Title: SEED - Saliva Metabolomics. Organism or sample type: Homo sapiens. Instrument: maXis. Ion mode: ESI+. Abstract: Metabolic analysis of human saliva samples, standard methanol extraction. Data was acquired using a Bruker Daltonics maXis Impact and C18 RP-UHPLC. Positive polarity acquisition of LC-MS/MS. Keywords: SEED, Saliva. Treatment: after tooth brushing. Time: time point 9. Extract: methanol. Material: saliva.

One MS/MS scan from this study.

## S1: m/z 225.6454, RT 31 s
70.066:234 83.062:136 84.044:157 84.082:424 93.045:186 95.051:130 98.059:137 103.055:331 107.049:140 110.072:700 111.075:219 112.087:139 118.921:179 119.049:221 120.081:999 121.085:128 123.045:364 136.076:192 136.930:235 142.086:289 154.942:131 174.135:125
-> Unassigned.
